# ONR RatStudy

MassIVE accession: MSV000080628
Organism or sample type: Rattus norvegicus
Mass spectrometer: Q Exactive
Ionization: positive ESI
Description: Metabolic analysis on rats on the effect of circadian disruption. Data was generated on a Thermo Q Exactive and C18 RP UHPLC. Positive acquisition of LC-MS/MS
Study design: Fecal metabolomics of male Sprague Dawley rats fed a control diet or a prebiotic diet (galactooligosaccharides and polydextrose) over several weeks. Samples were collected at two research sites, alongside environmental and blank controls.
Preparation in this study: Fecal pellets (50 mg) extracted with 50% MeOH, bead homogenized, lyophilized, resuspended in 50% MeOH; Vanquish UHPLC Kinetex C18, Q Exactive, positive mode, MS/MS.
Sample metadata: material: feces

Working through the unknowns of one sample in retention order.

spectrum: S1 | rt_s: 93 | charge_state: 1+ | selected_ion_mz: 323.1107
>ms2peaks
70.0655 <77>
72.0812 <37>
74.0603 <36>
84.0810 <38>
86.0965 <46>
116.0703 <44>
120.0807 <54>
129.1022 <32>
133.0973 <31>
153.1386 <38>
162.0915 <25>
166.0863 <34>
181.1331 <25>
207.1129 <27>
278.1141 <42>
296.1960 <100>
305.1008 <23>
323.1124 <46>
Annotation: Mass differences fit H2O to 305.1008. Low-mass fragments fit 120.0807 C8H10N+, 116.0703 C5H10NO2+, 86.0965 C5H12N+, 84.0810 C5H10N+, 74.0603 C3H8NO+, 72.0812 C4H10N+, 70.0655 C4H8N+. Possible markers: 120.0807 (phenylalanine immonium), 86.0965 (leucine or isoleucine immonium), 84.0810 (lysine or pipecolate immonium).

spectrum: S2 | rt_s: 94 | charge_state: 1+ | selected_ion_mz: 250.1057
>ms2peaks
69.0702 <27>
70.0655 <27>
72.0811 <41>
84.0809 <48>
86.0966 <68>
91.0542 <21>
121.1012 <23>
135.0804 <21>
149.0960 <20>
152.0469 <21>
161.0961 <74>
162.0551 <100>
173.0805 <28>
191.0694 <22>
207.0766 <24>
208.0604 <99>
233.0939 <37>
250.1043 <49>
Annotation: Low-mass fragments fit 91.0542 C7H7+, 86.0966 C5H12N+, 84.0809 C5H10N+, 72.0811 C4H10N+, 70.0655 C4H8N+, 69.0702 C5H9+. Possible markers: 91.0542 (benzyl or tropylium), 86.0966 (leucine or isoleucine immonium), 84.0809 (lysine or pipecolate immonium). Candidate ion formulas, none certain: C13H16NO4+, score 0.26.

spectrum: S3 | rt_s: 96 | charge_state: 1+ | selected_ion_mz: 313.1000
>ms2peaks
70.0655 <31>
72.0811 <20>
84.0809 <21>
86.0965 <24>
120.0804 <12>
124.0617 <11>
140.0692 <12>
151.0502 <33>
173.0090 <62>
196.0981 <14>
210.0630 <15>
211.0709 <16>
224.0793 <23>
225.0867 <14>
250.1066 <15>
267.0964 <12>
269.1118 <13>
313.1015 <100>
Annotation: Mass differences fit CO2 to 269.1118. Low-mass fragments fit 173.0090 C6H5O6+, 120.0804 C8H10N+, 86.0965 C5H12N+, 84.0809 C5H10N+, 72.0811 C4H10N+, 70.0655 C4H8N+. Possible markers: 120.0804 (phenylalanine immonium), 86.0965 (leucine or isoleucine immonium), 84.0809 (lysine or pipecolate immonium). Candidate ion formulas, none certain: C11H18N2NaO7+, score 0.18.

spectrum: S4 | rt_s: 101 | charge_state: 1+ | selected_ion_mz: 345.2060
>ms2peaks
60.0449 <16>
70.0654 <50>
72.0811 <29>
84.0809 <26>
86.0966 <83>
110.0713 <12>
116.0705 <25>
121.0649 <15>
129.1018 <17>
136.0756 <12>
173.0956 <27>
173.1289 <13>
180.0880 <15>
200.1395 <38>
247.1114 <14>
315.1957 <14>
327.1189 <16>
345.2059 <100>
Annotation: Mass differences fit CH2O to 315.1957. Low-mass fragments fit 116.0705 C5H10NO2+, 86.0966 C5H12N+, 84.0809 C5H10N+, 72.0811 C4H10N+, 70.0654 C4H8N+, 60.0449 C2H6NO+. Possible markers: 86.0966 (leucine or isoleucine immonium), 84.0809 (lysine or pipecolate immonium), 70.0654 (proline immonium).

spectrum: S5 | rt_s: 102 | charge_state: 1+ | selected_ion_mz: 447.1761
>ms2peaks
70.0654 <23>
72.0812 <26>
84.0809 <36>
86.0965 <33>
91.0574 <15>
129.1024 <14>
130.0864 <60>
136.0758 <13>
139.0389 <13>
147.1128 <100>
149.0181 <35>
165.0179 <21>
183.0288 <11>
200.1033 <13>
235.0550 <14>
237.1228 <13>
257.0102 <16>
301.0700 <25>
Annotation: Ion C22H27N2O8+, likely [M+H]+ of C22H26N2O8; structure open.
Assigned peaks: 301.0700 = C16H13O6+; 237.1228 = C12H17N2O3+; 183.0288 = C8H7O5+; 165.0179 = C8H5O4+; 147.1128 = C6H15N2O2+; 139.0389 = C7H7O3+; 136.0758 = C8H10NO+; 130.0864 = C6H12NO2+; 129.1024 = C6H13N2O+; 86.0965 = C5H12N+; 84.0809 = C5H10N+; 72.0812 = C4H10N+; 70.0654 = C4H8N+

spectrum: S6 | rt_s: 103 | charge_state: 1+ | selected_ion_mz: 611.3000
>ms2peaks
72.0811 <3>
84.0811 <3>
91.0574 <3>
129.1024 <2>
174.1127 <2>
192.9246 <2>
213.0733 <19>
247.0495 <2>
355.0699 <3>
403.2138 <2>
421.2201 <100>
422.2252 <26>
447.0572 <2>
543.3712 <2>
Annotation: [2M+Na]+ of C15H22N2O4; a weak lead is H-Tyr-Leu-OH, CC(C)CC(NC(=O)C(N)Cc1ccc(O)cc1)C(=O)O or something close to it. This ion alone may not settle the call.

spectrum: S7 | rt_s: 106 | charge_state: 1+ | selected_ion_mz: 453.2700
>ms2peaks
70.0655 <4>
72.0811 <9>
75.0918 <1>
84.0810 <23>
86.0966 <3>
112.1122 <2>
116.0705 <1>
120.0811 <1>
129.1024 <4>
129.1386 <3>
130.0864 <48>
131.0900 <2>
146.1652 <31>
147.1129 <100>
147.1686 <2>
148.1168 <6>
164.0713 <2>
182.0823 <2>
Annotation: Low-mass fragments fit 146.1652 C7H20N3+, 84.0810 C5H10N+, 72.0811 C4H10N+. Possible markers: 84.0810 (lysine or pipecolate immonium). Candidate ion formulas, none certain: C22H37N4O6+, score 0.13.

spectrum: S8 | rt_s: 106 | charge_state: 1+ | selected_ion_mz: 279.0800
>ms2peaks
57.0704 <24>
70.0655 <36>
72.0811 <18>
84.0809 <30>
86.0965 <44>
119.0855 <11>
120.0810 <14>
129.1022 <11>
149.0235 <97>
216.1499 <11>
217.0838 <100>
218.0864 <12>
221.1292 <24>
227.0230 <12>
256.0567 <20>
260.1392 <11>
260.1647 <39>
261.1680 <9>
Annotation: Low-mass fragments fit 120.0810 C8H10N+, 119.0855 C9H11+, 84.0809 C5H10N+, 72.0811 C4H10N+, 70.0655 C4H8N+, 57.0704 C4H9+. Possible markers: 84.0809 (lysine or pipecolate immonium), 70.0655 (proline immonium).

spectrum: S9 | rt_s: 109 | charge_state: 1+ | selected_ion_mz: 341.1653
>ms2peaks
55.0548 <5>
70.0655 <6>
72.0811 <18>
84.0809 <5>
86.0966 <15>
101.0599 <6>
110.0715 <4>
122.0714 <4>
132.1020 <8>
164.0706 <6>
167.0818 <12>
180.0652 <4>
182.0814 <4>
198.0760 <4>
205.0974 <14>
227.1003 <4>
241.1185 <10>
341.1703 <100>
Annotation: Low-mass fragments fit 86.0966 C5H12N+, 84.0809 C5H10N+, 72.0811 C4H10N+, 70.0655 C4H8N+, 55.0548 C4H7+. Possible markers: 86.0966 (leucine or isoleucine immonium), 84.0809 (lysine or pipecolate immonium), 70.0655 (proline immonium).

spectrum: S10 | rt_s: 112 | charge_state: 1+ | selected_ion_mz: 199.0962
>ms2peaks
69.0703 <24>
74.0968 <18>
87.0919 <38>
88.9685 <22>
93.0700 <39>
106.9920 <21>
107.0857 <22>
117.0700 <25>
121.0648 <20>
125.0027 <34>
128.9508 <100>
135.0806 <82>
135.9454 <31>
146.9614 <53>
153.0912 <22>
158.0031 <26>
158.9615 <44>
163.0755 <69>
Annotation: Ion formula C10H15O4+; adduct and structure open. This scan alone may not settle the call. Some main peaks are unassigned, so the spectrum may be mixed.

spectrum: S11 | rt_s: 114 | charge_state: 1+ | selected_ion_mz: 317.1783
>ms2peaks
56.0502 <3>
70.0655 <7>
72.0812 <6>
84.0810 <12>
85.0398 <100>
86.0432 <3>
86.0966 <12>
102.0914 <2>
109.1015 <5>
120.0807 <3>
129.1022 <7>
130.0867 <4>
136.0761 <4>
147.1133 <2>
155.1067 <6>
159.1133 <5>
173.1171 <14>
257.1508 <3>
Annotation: Low-mass fragments fit 86.0966 C5H12N+, 85.0398 C3H5N2O+, 84.0810 C5H10N+, 72.0812 C4H10N+, 70.0655 C4H8N+.

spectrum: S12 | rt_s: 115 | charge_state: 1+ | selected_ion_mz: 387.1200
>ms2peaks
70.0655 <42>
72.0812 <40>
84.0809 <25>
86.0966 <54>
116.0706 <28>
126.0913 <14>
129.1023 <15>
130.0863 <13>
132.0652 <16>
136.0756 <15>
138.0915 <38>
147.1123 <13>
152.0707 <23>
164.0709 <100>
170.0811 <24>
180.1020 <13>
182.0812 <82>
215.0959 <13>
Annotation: Low-mass fragments fit 147.1123 C6H15N2O2+, 132.0652 C5H10NO3+, 116.0706 C5H10NO2+, 86.0966 C5H12N+, 84.0809 C5H10N+, 72.0812 C4H10N+, 70.0655 C4H8N+. Possible markers: 86.0966 (leucine or isoleucine immonium), 84.0809 (lysine or pipecolate immonium), 70.0655 (proline immonium).

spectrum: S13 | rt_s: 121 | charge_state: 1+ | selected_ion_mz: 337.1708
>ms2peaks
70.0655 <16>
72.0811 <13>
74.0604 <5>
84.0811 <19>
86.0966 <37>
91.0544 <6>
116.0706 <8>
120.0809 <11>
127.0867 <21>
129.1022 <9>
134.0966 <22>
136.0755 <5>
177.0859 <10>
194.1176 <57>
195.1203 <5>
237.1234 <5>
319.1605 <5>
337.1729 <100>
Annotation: Tentative composition C15H26N2NaO5+. This ion alone may not settle the call.
Assigned peaks: 337.1729 = precursor; 237.1234 = C12H17N2O3+; 194.1176 = C11H16NO2+; 177.0859 = C6H13N2O4+; 136.0755 = C8H10NO+; 134.0966 = C9H12N+; 129.1022 = C6H13N2O+; 127.0867 = C6H11N2O+; 120.0809 = C8H10N+; 116.0706 = C5H10NO2+; 91.0544 = C7H7+; 86.0966 = C5H12N+; 84.0811 = C5H10N+; 74.0604 = C3H8NO+; 72.0811 = C4H10N+; 70.0655 = C4H8N+

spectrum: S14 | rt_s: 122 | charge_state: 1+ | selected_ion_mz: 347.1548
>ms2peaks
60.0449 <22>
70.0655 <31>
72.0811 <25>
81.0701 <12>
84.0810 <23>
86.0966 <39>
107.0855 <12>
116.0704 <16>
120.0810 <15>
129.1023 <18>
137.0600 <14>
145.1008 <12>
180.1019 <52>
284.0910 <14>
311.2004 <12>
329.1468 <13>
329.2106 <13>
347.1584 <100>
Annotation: Candidate ion formulas, none certain: C19H21F2N2O2+, score 0.68; C13H23N4O7+, score 0.15. Top candidate: [M+H]+ of C19H20F2N2O2. Assuming C19H21F2N2O2+: fragment formulas: 329.1468 C19H19F2N2O+, 180.1019 C10H14NO2+, 145.1008 C11H13+, 137.0600 C8H9O2+, 129.1023 C6H13N2O+, 116.0704 C5H10NO2+, 107.0855 C8H11+, 86.0966 C5H12N+, 84.0810 C5H10N+, 81.0701 C6H9+, 72.0811 C4H10N+, 70.0655 C4H8N+, 60.0449 C2H6NO+.

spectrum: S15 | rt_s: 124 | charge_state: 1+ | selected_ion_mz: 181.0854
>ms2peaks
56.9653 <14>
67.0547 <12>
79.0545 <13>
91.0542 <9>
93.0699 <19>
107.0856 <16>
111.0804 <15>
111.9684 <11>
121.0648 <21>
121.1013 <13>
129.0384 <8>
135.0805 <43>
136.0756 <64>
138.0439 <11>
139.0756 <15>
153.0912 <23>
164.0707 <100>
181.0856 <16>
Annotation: Ion C10H13O3+, likely [M+H]+ of C10H12O3; structure open.

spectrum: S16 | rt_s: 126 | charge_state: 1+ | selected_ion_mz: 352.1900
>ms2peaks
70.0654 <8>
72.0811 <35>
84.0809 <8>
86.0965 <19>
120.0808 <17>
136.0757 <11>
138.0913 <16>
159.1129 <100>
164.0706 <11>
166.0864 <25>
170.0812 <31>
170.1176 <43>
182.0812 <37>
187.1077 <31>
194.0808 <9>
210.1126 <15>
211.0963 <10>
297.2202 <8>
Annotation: Tentative composition C14H30N3O5S+. This ion alone may not settle the call.
Assigned peaks: 211.0963 = C11H15O4+; 210.1126 = C11H16NO3+; 187.1077 = C8H15N2O3+; 182.0812 = C9H12NO3+; 170.1176 = C9H16NO2+; 170.0812 = C8H12NO3+; 166.0864 = C9H12NO2+; 164.0706 = C9H10NO2+; 159.1129 = C7H15N2O2+; 138.0913 = C8H12NO+; 136.0757 = C8H10NO+; 120.0808 = C8H10N+; 86.0965 = C5H12N+; 84.0809 = C5H10N+; 72.0811 = C4H10N+; 70.0654 = C4H8N+

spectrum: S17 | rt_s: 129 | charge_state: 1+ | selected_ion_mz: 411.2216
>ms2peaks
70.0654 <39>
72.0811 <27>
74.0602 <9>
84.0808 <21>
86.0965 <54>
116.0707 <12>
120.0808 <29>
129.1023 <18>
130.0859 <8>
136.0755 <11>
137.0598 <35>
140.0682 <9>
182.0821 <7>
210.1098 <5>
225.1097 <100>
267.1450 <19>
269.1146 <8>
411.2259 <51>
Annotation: Low-mass fragments fit 120.0808 C8H10N+, 116.0707 C5H10NO2+, 86.0965 C5H12N+, 84.0808 C5H10N+, 74.0602 C3H8NO+, 72.0811 C4H10N+, 70.0654 C4H8N+. Possible markers: 120.0808 (phenylalanine immonium), 86.0965 (leucine or isoleucine immonium), 84.0808 (lysine or pipecolate immonium).

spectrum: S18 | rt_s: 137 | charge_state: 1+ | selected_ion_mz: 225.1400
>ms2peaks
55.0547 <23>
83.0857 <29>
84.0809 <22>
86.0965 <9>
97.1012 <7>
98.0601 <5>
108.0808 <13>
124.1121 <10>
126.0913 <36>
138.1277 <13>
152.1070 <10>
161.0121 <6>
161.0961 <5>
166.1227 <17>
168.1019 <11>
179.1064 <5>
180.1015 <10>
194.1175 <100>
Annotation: Low-mass fragments fit 138.1277 C9H16N+, 124.1121 C8H14N+, 108.0808 C7H10N+, 97.1012 C7H13+, 86.0965 C5H12N+, 83.0857 C6H11+, 55.0547 C4H7+.

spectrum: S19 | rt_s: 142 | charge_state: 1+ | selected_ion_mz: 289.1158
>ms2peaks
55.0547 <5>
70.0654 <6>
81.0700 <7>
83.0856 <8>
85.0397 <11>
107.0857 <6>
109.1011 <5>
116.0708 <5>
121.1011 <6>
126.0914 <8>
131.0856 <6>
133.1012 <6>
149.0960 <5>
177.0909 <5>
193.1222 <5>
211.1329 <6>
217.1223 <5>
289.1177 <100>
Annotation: Tentative composition C13H18N2NaO4+. This ion alone may not settle the call.
Assigned peaks: 289.1177 = precursor; 193.1222 = C12H17O2+ (CHN2NaO2 lost); 177.0909 = C11H13O2+; 149.0960 = C10H13O+; 133.1012 = C10H13+; 131.0856 = C10H11+; 126.0914 = C7H12NO+; 116.0708 = C5H10NO2+; 109.1011 = C8H13+; 107.0857 = C8H11+; 85.0397 = C3H5N2O+; 83.0856 = C6H11+; 81.0700 = C6H9+; 70.0654 = C4H8N+; 55.0547 = C4H7+

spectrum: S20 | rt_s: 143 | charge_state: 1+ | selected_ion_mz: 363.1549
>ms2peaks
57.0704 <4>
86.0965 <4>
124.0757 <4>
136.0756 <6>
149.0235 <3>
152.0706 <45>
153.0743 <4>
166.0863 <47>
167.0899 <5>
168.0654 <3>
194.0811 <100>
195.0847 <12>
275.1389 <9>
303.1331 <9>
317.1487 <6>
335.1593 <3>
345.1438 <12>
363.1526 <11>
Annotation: Tentative composition C18H23N2O6+.
Assigned peaks: 363.1526 = precursor; 345.1438 = C18H21N2O5+ (H2O lost); 317.1487 = C17H21N2O4+ (CH2O2 lost); 303.1331 = C16H19N2O4+ (C2H4O2 lost); 275.1389 = C15H19N2O3+ (C3H4O3 lost); 194.0811 = C10H12NO3+; 166.0863 = C9H12NO2+; 152.0706 = C8H10NO2+; 136.0756 = C8H10NO+

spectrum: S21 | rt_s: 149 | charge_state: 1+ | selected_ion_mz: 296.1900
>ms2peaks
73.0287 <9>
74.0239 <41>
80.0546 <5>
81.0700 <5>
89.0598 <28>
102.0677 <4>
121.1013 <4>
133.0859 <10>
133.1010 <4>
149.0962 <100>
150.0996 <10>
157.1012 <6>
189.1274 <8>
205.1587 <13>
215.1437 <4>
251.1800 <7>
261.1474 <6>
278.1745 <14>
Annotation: Low-mass fragments fit 89.0598 C4H9O2+, 74.0239 C2H4NO2+, 73.0287 C3H5O2+. Possible markers: 89.0598 (polyethylene glycol unit).

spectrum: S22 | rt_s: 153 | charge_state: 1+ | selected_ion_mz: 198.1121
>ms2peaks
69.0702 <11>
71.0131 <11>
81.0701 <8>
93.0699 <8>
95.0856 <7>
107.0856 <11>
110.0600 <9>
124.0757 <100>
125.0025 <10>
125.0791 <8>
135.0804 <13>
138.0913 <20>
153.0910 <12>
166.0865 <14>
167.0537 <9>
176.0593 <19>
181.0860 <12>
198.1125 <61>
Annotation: Ion C10H16NO3+, likely [M+H]+ of C10H15NO3; structure open.
Chance of each structure for C10H15NO3 [M+H]+: 7% 2-Carbomethoxytropinone, COC(=O)C1C(=O)CC2CCC1N2C; 4% 3-acetyl-5-methoxy-1,4,5-trimethylpyrrol-2-one, COC1(C)C(C)=C(C(C)=O)C(=O)N1C; 89% other
Assigned peaks: 198.1125 = precursor; 181.0860 = C10H13O3+ (NH3 lost); 166.0865 = C9H12NO2+ (CH4O lost); 153.0910 = C9H13O2+ (CH3NO lost); 138.0913 = C8H12NO+ (C2H4O2 lost); 135.0804 = C9H11O+ (CH5NO2 lost); 124.0757 = C7H10NO+ (C3H6O2 lost); 110.0600 = C6H8NO+ (C4H8O2 lost); 107.0856 = C8H11+ (C2H5NO3 lost); 95.0856 = C7H11+; 93.0699 = C7H9+; 81.0701 = C6H9+; 71.0131 = C3H3O2+; 69.0702 = C5H9+

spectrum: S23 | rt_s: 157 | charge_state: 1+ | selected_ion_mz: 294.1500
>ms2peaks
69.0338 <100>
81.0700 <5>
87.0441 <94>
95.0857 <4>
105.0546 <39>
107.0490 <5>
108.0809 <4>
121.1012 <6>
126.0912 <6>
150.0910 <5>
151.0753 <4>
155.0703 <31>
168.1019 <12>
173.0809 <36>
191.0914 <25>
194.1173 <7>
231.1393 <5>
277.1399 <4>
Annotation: Low-mass fragments fit 105.0546 C4H9O3+, 87.0441 C4H7O2+.

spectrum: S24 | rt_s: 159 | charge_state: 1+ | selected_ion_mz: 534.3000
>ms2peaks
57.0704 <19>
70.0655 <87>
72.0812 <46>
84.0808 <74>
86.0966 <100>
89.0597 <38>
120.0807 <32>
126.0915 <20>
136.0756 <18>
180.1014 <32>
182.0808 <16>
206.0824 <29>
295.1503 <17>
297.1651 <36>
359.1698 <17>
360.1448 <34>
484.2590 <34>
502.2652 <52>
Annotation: Low-mass fragments fit 120.0807 C8H10N+, 89.0597 C4H9O2+, 86.0966 C5H12N+, 84.0808 C5H10N+, 72.0812 C4H10N+, 70.0655 C4H8N+, 57.0704 C4H9+. Possible markers: 120.0807 (phenylalanine immonium), 89.0597 (polyethylene glycol unit), 86.0966 (leucine or isoleucine immonium).

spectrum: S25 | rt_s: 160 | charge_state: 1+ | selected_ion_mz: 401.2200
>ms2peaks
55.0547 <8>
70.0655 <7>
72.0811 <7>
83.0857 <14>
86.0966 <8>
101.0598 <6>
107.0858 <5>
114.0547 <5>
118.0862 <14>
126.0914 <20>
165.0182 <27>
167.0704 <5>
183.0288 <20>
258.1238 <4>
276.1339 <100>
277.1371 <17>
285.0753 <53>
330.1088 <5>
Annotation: Low-mass fragments fit 118.0862 C5H12NO2+, 86.0966 C5H12N+, 83.0857 C6H11+, 72.0811 C4H10N+, 70.0655 C4H8N+, 55.0547 C4H7+.
